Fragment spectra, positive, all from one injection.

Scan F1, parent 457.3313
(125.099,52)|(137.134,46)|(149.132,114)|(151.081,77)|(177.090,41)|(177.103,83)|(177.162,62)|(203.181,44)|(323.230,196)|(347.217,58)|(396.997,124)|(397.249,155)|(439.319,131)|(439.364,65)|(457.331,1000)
Ion formula probably C29H45O4+. This scan alone may not settle the call. Observed at 207 s.

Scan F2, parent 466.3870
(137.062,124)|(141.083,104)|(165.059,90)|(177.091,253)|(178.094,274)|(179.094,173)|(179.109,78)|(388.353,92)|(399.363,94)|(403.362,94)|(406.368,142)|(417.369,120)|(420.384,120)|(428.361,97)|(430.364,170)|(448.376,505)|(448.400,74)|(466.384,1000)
Precursor loses CH2O2 to 420.384, C2H4O2 to 406.368. Observed at 208 s.

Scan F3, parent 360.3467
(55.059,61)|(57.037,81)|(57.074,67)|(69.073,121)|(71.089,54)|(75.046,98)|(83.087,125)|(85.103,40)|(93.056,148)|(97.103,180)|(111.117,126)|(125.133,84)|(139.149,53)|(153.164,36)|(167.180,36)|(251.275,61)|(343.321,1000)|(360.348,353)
Main product ions: 343.321 C21H43O3+, 251.275 C18H35+, 139.149 C10H19+, 125.133 C9H17+, 111.117 C8H15+, 93.056 C3H9O3+. Tentatively the lipid MG O-18:1 (C21H42O3, [M+NH4]+). Observed at 210 s.

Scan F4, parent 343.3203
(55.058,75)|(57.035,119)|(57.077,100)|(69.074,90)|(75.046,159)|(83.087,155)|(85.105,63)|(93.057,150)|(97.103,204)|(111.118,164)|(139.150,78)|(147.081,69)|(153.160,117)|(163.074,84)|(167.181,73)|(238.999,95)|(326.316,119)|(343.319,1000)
Main product ions: 167.181 C12H23+, 111.118 C8H15+, 83.087 C6H11+. Ion formula probably C21H43O3+. Observed at 213 s.

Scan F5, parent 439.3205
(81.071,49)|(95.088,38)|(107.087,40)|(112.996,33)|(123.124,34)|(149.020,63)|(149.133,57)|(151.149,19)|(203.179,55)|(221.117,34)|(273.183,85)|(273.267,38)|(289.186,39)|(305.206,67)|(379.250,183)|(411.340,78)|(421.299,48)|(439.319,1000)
Ion formula probably C29H43O3+. This scan alone may not settle the call. Observed at 215 s.

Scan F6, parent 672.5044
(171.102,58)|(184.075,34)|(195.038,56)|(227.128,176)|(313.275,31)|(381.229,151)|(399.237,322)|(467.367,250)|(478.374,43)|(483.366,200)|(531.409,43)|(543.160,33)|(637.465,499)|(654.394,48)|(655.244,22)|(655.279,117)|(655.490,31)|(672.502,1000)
Ion formula probably C37H70NO9+. Observed at 216 s.

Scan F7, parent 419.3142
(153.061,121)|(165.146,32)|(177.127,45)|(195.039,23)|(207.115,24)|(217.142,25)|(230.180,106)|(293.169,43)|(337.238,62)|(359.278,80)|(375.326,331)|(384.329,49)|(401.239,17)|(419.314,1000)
Ion formula probably C24H44NaO4+. This ion alone may not settle the call. Observed at 217 s.

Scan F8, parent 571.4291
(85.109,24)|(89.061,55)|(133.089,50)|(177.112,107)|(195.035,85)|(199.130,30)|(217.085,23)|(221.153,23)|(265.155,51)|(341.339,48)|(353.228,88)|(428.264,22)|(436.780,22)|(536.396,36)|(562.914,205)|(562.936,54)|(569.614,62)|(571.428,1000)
Precursor loses H2O + NH3 to 536.396. Fragments with one fitting formula: 89.061 C4H9O2+. Possible markers: 89.061 (polyethylene glycol unit). Observed at 218 s.

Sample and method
Organism or sample type: Rattus norvegicus
Study design: Plasma from obese breast cancer survivors in a clinical weight loss study (low carbohydrate or low fat diet) was profiled by LC-MS, alongside rat plasma and mammary fat pad tissue from a parallel weight loss model.
Material: mammary gland fat pad
Method: QTOF positive mode
Study: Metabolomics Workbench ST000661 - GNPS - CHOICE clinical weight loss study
